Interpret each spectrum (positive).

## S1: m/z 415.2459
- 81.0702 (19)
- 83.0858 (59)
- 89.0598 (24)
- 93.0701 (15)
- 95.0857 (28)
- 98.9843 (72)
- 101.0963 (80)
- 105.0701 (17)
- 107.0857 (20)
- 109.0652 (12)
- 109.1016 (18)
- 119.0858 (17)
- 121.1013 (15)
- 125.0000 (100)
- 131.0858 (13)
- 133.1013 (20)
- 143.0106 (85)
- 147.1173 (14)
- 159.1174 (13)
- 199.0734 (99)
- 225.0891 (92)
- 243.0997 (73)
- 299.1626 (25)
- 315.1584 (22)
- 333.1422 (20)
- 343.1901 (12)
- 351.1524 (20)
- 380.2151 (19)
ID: By mass alone: 159.1174 C12H15+, 147.1173 C11H15+, 131.0858 C10H11+, 121.1013 C9H13+, 119.0858 C9H11+, 109.1016 C8H13+, 109.0652 C7H9O+, 107.0857 C8H11+, 105.0701 C8H9+, 101.0963 C6H13O+, 95.0857 C7H11+, 93.0701 C7H9+, 89.0598 C4H9O2+, 83.0858 C6H11+, 81.0702 C6H9+. Observed at 531 s.

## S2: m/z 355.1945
- 81.0701 (31) [C6H9+]
- 83.0858 (46) [C6H11+]
- 91.0544 (22) [C7H7+]
- 93.0700 (20) [C7H9+]
- 95.0857 (31) [C7H11+]
- 97.1013 (43) [C7H13+]
- 105.0700 (23) [C8H9+]
- 107.0493 (100) [C7H7O+]
- 107.0856 (22) [C8H11+]
- 109.1014 (21) [C8H13+]
- 111.1170 (21) [C8H15+]
- 119.0857 (19) [C9H11+]
- 121.0649 (33) [C8H9O+]
- 121.1013 (17) [C9H13+]
- 131.0856 (26) [C10H11+]
- 133.0649 (35) [C9H9O+]
- 133.1013 (18)
- 145.1014 (23) [C11H13+]
- 147.0806 (37) [C10H11O+]
- 159.0808 (19) [C11H11O+ loss of C8H20O3S]
- 161.0964 (28) [C11H13O+ loss of C8H18O3S]
- 171.0113 (83) [C7H7O3S+ loss of C12H24O]
- 185.0270 (63) [C8H9O3S+ loss of C11H22O]
- 197.0269 (39) [C9H9O3S+ loss of C10H22O]
- 199.0425 (46) [C9H11O3S+ loss of C10H20O]
- 213.0582 (30) [C10H13O3S+ loss of C9H18O]
- 337.1817 (62)
- 355.1940 (25) [C19H31O4S+ precursor]
ID: Tentative composition C19H31O4S+. Estimated probability 0.79. Observed at 536 s.

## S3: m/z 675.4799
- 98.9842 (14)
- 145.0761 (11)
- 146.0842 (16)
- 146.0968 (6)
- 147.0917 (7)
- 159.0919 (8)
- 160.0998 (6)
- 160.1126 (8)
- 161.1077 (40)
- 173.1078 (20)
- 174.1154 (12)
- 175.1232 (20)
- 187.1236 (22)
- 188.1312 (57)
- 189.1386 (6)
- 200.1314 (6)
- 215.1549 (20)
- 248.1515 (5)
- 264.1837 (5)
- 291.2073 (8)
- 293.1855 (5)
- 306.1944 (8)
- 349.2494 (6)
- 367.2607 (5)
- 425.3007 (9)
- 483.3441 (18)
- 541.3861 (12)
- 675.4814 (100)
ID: Candidate ion formulas, none certain: C35H67N2O10+, score 0.14. By mass alone: 173.1078 C11H13N2+, 161.1077 C10H13N2+, 160.1126 C11H14N+, 159.0919 C10H11N2+, 147.0917 C9H11N2+, 146.0968 C10H12N+, 145.0761 C9H9N2+. Observed at 536 s.

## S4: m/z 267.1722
- 81.0701 (4)
- 91.0543 (4) [C7H7+ loss of C5H21O4P]
- 93.0700 (3)
- 95.0856 (4) [C7H11+ loss of C5H17O4P]
- 98.9843 (100) [H4O4P+ loss of C12H24]
- 105.0700 (3)
- 107.0856 (3)
- 109.1013 (4)
- 119.0857 (4) [C9H11+ loss of C3H17O4P]
- 121.1012 (3)
- 123.0805 (3)
- 133.1013 (5)
- 147.1169 (5) [C11H15+ loss of CH13O4P]
- 161.1326 (4)
- 171.1169 (3)
- 175.1120 (4)
- 189.1276 (6)
- 191.0704 (3)
- 193.0861 (4)
- 193.1223 (3)
- 195.1017 (12)
- 207.1018 (44)
- 207.1360 (5)
- 217.1230 (5)
- 221.1538 (4)
- 235.1329 (5)
- 249.1489 (14)
- 249.1853 (4)
ID: Tentative composition C12H28O4P+. Likely class: Organic phosphoric acids and derivatives. Estimated probability 0.69. Observed at 539 s.

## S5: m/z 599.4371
- 81.0701 (1)
- 87.0444 (1)
- 97.0649 (3)
- 98.9843 (3)
- 99.0806 (6) [C6H11O+]
- 101.0962 (4)
- 115.0755 (13) [C6H11O2+]
- 117.0911 (100) [C6H13O2+]
- 131.0703 (1)
- 135.1020 (1)
- 157.1228 (1)
- 158.1177 (2)
- 175.1331 (29) [C9H19O3+]
- 233.1749 (7) [C12H25O4+]
- 447.3483 (3)
ID: Tentatively PPG (10), CC(O)COC(C)COC(C)COC(C)COC(C)COC(C)COC(C)COC(C)COC(C)COC(C)CO (C30H62O11, [M+H]+). Likely class: Organooxygen compounds. Estimated probability 0.51. Observed at 539 s.
Structure candidates for C30H62O11 [M+H]+, most likely first: PPG (10), CC(O)COC(C)COC(C)COC(C)COC(C)COC(C)COC(C)COC(C)COC(C)COC(C)CO, p=51%; CC(O)COC(C)COC(C)COC(C)COC(C)COCC(C)OCC(C)OCC(C)OCC(C)OCC(C)O, p=9%; none of these, p=40%

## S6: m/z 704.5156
- 85.0650 (2)
- 87.0443 (10) [C4H7O2+]
- 89.0599 (100) [C4H9O2+]
- 97.0646 (2)
- 98.9844 (2)
- 99.0806 (3)
- 101.0599 (6) [C5H9O2+]
- 101.0964 (2)
- 103.0755 (13) [C5H11O2+]
- 107.0703 (2)
- 115.0755 (7) [C6H11O2+]
- 117.0549 (11) [C5H9O3+]
- 117.0912 (33) [C6H13O2+]
- 129.0911 (4)
- 130.0865 (2)
- 131.0705 (41) [C6H11O3+]
- 131.1069 (2)
- 133.0863 (5)
- 145.0861 (11) [C7H13O3+]
- 147.1018 (34) [C7H15O3+]
- 161.1176 (3)
- 175.0966 (2)
- 175.1331 (11) [C9H19O3+]
- 177.1127 (2)
- 189.1127 (2)
- 205.1439 (13) [C10H21O4+]
- 233.1751 (4)
- 263.1869 (2)
ID: Ion C34H74NO13+, likely [M+NH4]+ of C34H70O13; structure open. Likely class: Organooxygen compounds. Estimated probability 0.87. Observed at 540 s.

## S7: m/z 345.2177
- 81.0701 (9) [C6H9+]
- 93.0701 (7) [C7H9+]
- 95.0857 (12) [C7H11+]
- 105.0700 (8) [C8H9+]
- 107.0857 (9) [C8H11+]
- 109.1013 (8) [C8H13+]
- 119.0856 (6) [C9H11+]
- 121.1014 (8) [C9H13+]
- 133.1012 (7)
- 135.1167 (6) [C10H15+]
- 145.1015 (6) [C11H13+]
- 146.0603 (19) [C9H8NO+ loss of C11H21NO2]
- 147.0554 (22) [C8H7N2O+ loss of C12H22O2]
- 147.1169 (5) [C11H15+ loss of C9H14N2O3]
- 157.1013 (5) [C12H13+ loss of C8H16N2O3]
- 161.0714 (6) [C9H9N2O+ loss of C11H20O2]
- 161.0961 (5) [C11H13O+ loss of C9H16N2O2]
- 172.0395 (5) [C10H6NO2+ loss of C10H23NO]
- 205.0614 (6) [C10H9N2O3+ loss of C10H20]
- 206.0691 (10) [C10H10N2O3+•]
- 207.0778 (6)
- 219.0769 (13) [C11H11N2O3+ loss of C9H18]
- 284.2013 (29) [C19H26NO+ loss of CH3NO2]
- 285.1967 (100) [C18H25N2O+ loss of C2H4O2]
- 299.2038 (6)
- 327.1593 (9)
- 327.1987 (9)
- 345.2168 (94) [C20H29N2O3+ precursor]
ID: Ion C20H29N2O3+, likely [M+H]+ of C20H28N2O3; structure open. A better scan would help confirm this. Estimated probability 0.80. Observed at 543 s.

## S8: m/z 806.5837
- 75.0444 (60) [C3H7O2+]
- 85.0651 (4)
- 87.0442 (7) [C4H7O2+]
- 87.0807 (3)
- 89.0599 (5) [C4H9O2+]
- 91.0391 (6) [C3H7O3+]
- 95.0493 (3)
- 97.0650 (28) [C6H9O+]
- 99.0806 (32) [C6H11O+]
- 101.0598 (8) [C5H9O2+]
- 101.0964 (6) [C6H13O+]
- 103.0392 (3)
- 113.0599 (35) [C6H9O2+]
- 115.0756 (100) [C6H11O2+]
- 117.0912 (76) [C6H13O2+]
- 131.0706 (9) [C6H11O3+]
- 133.0862 (86)
- 157.1223 (3)
- 173.1176 (68) [C9H17O3+]
- 175.1332 (26) [C9H19O3+]
- 191.1281 (40) [C9H19O4+]
- 231.1595 (11) [C12H23O4+]
- 233.1752 (7) [C12H25O4+]
- 249.1701 (16) [C12H25O5+]
- 307.2128 (10) [C15H31O6+]
- 365.2548 (3)
- 423.2972 (3)
- 447.3477 (4)
ID: Ion C39H84NO15+, likely [M+NH4]+ of C39H80O15; structure open. Estimated probability 0.75. Observed at 548 s.

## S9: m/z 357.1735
- 81.0701 (12) [C6H9+]
- 83.0858 (10) [C6H11+]
- 85.1014 (9) [C6H13+]
- 93.0701 (9) [C7H9+]
- 95.0857 (16) [C7H11+]
- 107.0858 (10) [C8H11+]
- 109.1014 (13) [C8H13+]
- 117.0548 (36) [C5H9O3+]
- 117.0696 (9) [C9H9+]
- 118.0581 (13)
- 131.0858 (16) [C10H11+]
- 145.1014 (19) [C11H13+]
- 159.1169 (11) [C12H15+ loss of C6H14O5S]
- 171.0113 (45) [C7H7O3S+ loss of C11H22O2]
- 177.0549 (15) [C10H9O3+ loss of C8H20O2S]
- 178.0583 (18)
- 185.0271 (78) [C8H9O3S+ loss of C10H20O2]
- 195.0477 (9) [C10H11O2S+ loss of C8H18O3]
- 199.0426 (32) [C9H11O3S+ loss of C9H18O2]
- 213.0583 (25) [C10H13O3S+ loss of C8H16O2]
- 219.1381 (10) [C14H19O2+ loss of C4H10O3S]
- 220.1418 (23)
- 227.0741 (10) [C11H15O3S+ loss of C7H14O2]
- 280.1631 (15)
- 283.0972 (16)
- 322.1738 (100)
- 339.1611 (14)
- 357.1767 (38) [C18H29O5S+ precursor]
ID: Ion C18H29O5S+, likely [M+H]+ of C18H28O5S; structure open. Estimated probability 0.96. Observed at 548 s.

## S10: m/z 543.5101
- 81.0702 (1)
- 89.0599 (1)
- 95.0857 (1)
- 101.0600 (56) [C5H9O2+]
- 102.0633 (12)
- 104.0708 (7) [C4H10NO2+]
- 117.0547 (3)
- 117.0913 (2)
- 121.1017 (1)
- 159.1021 (1)
- 272.2590 (100) [C16H34NO2+]
ID: Tentative composition C32H67N2O4+. Estimated probability 0.77. Observed at 563 s.

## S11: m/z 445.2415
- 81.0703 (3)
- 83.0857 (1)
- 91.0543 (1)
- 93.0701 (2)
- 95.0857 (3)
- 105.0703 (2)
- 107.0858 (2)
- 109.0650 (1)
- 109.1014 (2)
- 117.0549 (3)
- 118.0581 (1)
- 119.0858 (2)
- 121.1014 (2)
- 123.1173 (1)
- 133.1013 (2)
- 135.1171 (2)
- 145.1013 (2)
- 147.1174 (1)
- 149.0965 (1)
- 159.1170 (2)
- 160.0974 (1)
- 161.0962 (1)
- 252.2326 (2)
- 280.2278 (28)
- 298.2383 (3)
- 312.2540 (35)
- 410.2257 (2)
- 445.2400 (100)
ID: The ion is C20H38NaO9+. A better scan would help confirm this. Observed at 564 s.

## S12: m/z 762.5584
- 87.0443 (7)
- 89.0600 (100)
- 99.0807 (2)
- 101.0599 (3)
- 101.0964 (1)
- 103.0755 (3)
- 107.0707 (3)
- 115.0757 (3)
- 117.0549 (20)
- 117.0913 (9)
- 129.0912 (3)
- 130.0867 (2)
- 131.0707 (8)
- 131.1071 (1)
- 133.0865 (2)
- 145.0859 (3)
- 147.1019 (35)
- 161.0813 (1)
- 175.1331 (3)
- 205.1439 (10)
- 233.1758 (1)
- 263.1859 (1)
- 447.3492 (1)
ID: By mass alone: 147.1019 C7H15O3+, 131.0707 C6H11O3+, 117.0913 C6H13O2+, 117.0549 C5H9O3+, 89.0600 C4H9O2+, 87.0443 C4H7O2+. Observed at 570 s.

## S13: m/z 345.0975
- 81.0702 (2)
- 93.0701 (1)
- 95.0857 (2)
- 105.0701 (1)
- 107.0857 (2)
- 109.1013 (1)
- 119.0857 (1)
- 121.1013 (1)
- 131.0858 (1)
- 133.1014 (1)
- 135.0809 (1)
- 135.1169 (1)
- 145.1012 (1)
- 147.1173 (1)
- 159.1171 (1)
- 203.1069 (1)
- 259.0605 (1)
- 285.1496 (1)
- 287.0555 (3) [C15H11O6+ loss of C3H6O]
- 299.2012 (1)
- 301.0717 (1)
- 315.0506 (16) [C16H11O7+ loss of C2H6]
- 327.1591 (1)
- 327.1963 (1)
- 327.2328 (1)
- 329.0662 (3) [C17H13O7+ loss of CH4]
- 330.0742 (60) [C17H14O7+•]
- 345.0976 (100) [C18H17O7+ precursor]
ID: [M+H]+ of C18H16O7; a weak lead is Pachypodol, COc1cc(O)c2c(=O)c(OC)c(-c3ccc(O)c(OC)c3)oc2c1 or something close to it. Likely class: Flavonoids. Estimated probability 0.52. Observed at 571 s.
Structure candidates for C18H16O7 [M+H]+, most likely first: Pachypodol, COc1cc(O)c2c(=O)c(OC)c(-c3ccc(O)c(OC)c3)oc2c1, p=10%; Ayanin, COc1cc(O)c2c(=O)c(OC)c(-c3ccc(OC)c(O)c3)oc2c1, p=6%; none of these, p=84%

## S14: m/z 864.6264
- 75.0444 (50) [C3H7O2+]
- 81.0702 (2)
- 85.0652 (4) [C5H9O+]
- 87.0444 (6) [C4H7O2+]
- 89.0600 (2)
- 91.0391 (6) [C3H7O3+]
- 95.0493 (3)
- 97.0650 (28) [C6H9O+]
- 99.0807 (30) [C6H11O+]
- 101.0599 (3)
- 101.0964 (6) [C6H13O+]
- 103.0392 (11) [C4H7O3+]
- 103.0756 (3)
- 113.0599 (35) [C6H9O2+]
- 115.0756 (100) [C6H11O2+]
- 117.0912 (78) [C6H13O2+]
- 131.0706 (5) [C6H11O3+]
- 133.0862 (86)
- 171.1023 (2)
- 173.1176 (63) [C9H17O3+]
- 175.1333 (28) [C9H19O3+]
- 191.1282 (44) [C9H19O4+]
- 231.1597 (10) [C12H23O4+]
- 233.1752 (8) [C12H25O4+]
- 249.1703 (15) [C12H25O5+]
- 307.2126 (10) [C15H31O6+]
- 365.2538 (5) [C18H37O7+]
- 447.3492 (4)
ID: Ion C42H90NO16+, likely [M+NH4]+ of C42H86O16; structure open. Estimated probability 0.74. Observed at 574 s.

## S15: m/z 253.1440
- 81.0702 (20) [C6H9+ loss of C8H12O4]
- 93.0701 (16) [C7H9+ loss of C7H12O4]
- 95.0857 (29) [C7H11+ loss of C7H10O4]
- 105.0701 (22) [C8H9+ loss of C6H12O4]
- 107.0857 (21) [C8H11+ loss of C6H10O4]
- 109.1014 (27) [C8H13+ loss of C6H8O4]
- 119.0858 (52) [C9H11+ loss of C5H10O4]
- 121.1014 (22) [C9H13+ loss of C5H8O4]
- 123.0443 (14) [C7H7O2+ loss of C7H14O2]
- 133.1014 (32)
- 135.1171 (17) [C10H15+ loss of C4H6O4]
- 137.0600 (30) [C8H9O2+ loss of C6H12O2]
- 137.0963 (16) [C9H13O+ loss of C5H8O3]
- 141.0912 (16) [C8H13O2+ loss of C6H8O2]
- 147.0807 (14) [C10H11O+ loss of C4H10O3]
- 147.1171 (23) [C11H15+ loss of C3H6O4]
- 161.0965 (28) [C11H13O+ loss of C3H8O3]
- 161.1329 (25) [C12H17+ loss of C2H4O4]
- 165.0550 (67) [C9H9O3+ loss of C5H12O]
- 175.1485 (35) [C13H19+ loss of CH2O4]
- 179.1070 (100) [C11H15O2+ loss of C3H6O2]
- 189.0914 (19) [C12H13O2+ loss of C2H8O2]
- 193.1226 (19) [C12H17O2+ loss of C2H4O2]
- 193.1591 (27)
- 203.1436 (23)
- 221.1183 (38) [C13H17O3+ loss of CH4O]
- 221.1539 (43)
- 235.1698 (27)
ID: Ion C14H21O4+, likely [M+H]+ of C14H20O4; structure open. Estimated probability 0.84. Observed at 575 s.

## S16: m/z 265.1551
- 81.0701 (6) [C6H9+ loss of C8H12N2O3]
- 93.0700 (5) [C7H9+ loss of C7H12N2O3]
- 95.0856 (8) [C7H11+ loss of C7H10N2O3]
- 105.0700 (4) [C8H9+ loss of C6H12N2O3]
- 107.0856 (6) [C8H11+ loss of C6H10N2O3]
- 109.1013 (5) [C8H13+ loss of C6H8N2O3]
- 117.0548 (10) [C5H9O3+ loss of C9H12N2]
- 117.0697 (5) [C9H9+ loss of C5H12N2O3]
- 121.1013 (5) [C9H13+ loss of C5H8N2O3]
- 131.0856 (4) [C10H11+ loss of C4H10N2O3]
- 133.1013 (4)
- 145.1014 (43) [C11H13+ loss of C3H8N2O3]
- 149.0964 (4) [C10H13O+ loss of C4H8N2O2]
- 159.1171 (4) [C12H15+ loss of C2H6N2O3]
- 173.0963 (27) [C12H13O+ loss of C2H8N2O2]
- 173.1324 (5) [C13H17+ loss of CH4N2O3]
- 177.0909 (16) [C11H13O2+ loss of C3H8N2O]
- 187.1484 (6)
- 204.1386 (60) [C13H18NO+ loss of CH3NO2]
- 205.1226 (51) [C13H17O2+ loss of CH4N2O]
- 205.1572 (5)
- 219.1622 (7)
- 233.1177 (24)
- 233.1525 (5)
- 247.1333 (5)
- 247.1696 (9)
- 249.1237 (7) [C13H17N2O3+ loss of CH4]
- 265.1554 (100) [C14H21N2O3+ precursor]
ID: Tentative composition C14H21N2O3+. Estimated probability 0.65. Observed at 582 s.

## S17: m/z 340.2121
- 81.0702 (6) [C6H9+]
- 83.0857 (4)
- 93.0701 (5) [C7H9+]
- 95.0857 (9) [C7H11+]
- 97.0651 (4)
- 97.1013 (12) [C7H13+]
- 105.0701 (3)
- 107.0493 (5) [C7H7O+]
- 107.0857 (4)
- 109.1014 (4) [C8H13+]
- 111.1170 (9) [C8H15+]
- 113.0963 (10) [C7H13O+]
- 117.0547 (6) [C5H9O3+]
- 119.0858 (3)
- 121.1014 (7) [C9H13+]
- 135.1170 (3)
- 136.0619 (4)
- 139.1120 (14) [C9H15O+]
- 157.1226 (10) [C9H17O2+ loss of C9H13NO3]
- 171.1384 (9) [C10H19O2+ loss of C8H11NO3]
- 179.0707 (4)
- 193.0499 (100)
- 193.0858 (7) [C11H13O3+ loss of C7H17NO2]
- 235.1326 (3)
- 287.1650 (4) [C18H23O3+ loss of 2 H2O + NH3]
- 305.1756 (94) [C18H25O4+ loss of H2O + NH3]
- 322.1830 (3)
- 322.2416 (4)
ID: Ion C18H30NO5+, likely [M+NH4]+ of C18H26O5; structure open. Estimated probability 0.97. Observed at 586 s.

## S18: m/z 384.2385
- 81.0701 (7) [C6H9+]
- 88.0759 (57)
- 93.0701 (5) [C7H9+]
- 95.0857 (9) [C7H11+]
- 97.0649 (5) [C6H9O+]
- 97.1014 (25) [C7H13+]
- 106.0864 (62)
- 107.0857 (5) [C8H11+]
- 109.1014 (8) [C8H13+]
- 111.1170 (13) [C8H15+]
- 117.0548 (100) [C5H9O3+]
- 121.0650 (5) [C8H9O+]
- 121.1012 (8) [C9H13+]
- 133.1015 (5)
- 139.1120 (20) [C9H15O+]
- 147.0806 (15) [C10H11O+]
- 147.1168 (5) [C11H15+]
- 157.1227 (15) [C9H17O2+]
- 171.1381 (8) [C10H19O2+]
- 177.0549 (8) [C10H9O3+]
- 237.0762 (18)
- 237.1119 (8) [C13H17O4+ loss of C7H17NO2]
- 289.1806 (20) [C18H25O3+ loss of C2H9NO3]
- 323.2583 (8)
- 331.1911 (8) [C20H27O4+ loss of 2 H2O + NH3]
- 335.1862 (5) [C19H27O5+ loss of CH7NO]
- 349.2018 (96) [C20H29O5+ loss of H2O + NH3]
- 366.3011 (63)
ID: The ion is C20H34NO6+. A better scan would help confirm this. Estimated probability 0.97. Observed at 590 s.

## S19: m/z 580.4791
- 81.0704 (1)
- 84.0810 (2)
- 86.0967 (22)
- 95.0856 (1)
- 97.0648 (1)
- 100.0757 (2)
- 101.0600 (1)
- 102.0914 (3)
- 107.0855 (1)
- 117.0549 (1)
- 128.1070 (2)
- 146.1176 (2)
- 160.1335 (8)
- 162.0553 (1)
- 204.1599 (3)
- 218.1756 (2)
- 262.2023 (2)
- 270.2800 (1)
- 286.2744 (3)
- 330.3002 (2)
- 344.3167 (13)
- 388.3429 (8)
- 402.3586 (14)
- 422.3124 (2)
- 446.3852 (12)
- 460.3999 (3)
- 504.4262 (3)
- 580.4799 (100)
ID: Candidate ion formulas, none certain: C31H66NO8+, score 0.86. Assuming C31H66NO8+: fragments: 504.4262 C28H58NO6+, 460.3999 C26H54NO5+, 446.3852 C25H52NO5+, 422.3124 C21H44NO7+, 402.3586 C23H48NO4+, 388.3429 C22H46NO4+, 344.3167 C20H42NO3+, 330.3002 C19H40NO3+, 286.2744 C17H36NO2+, 270.2800 C17H36NO+, 262.2023 C13H28NO4+, 218.1756 C11H24NO3+, 204.1599 C10H22NO3+, 162.0553 C9H8NO2+, 160.1335 C8H18NO2+, 117.0549 C5H9O3+, 107.0855 C8H11+, 101.0600 C5H9O2+, 97.0648 C6H9O+, 95.0856 C7H11+, 81.0704 C6H9+. Observed at 595 s.

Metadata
Source given for the study: environmental samples
Instrument: Q Exactive
Material: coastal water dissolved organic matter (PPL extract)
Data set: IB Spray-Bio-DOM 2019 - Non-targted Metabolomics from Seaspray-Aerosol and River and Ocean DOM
Tags: Sea Spray, Aerosol, DOM, Xenobiotics, Non-Targetd Metabolomics
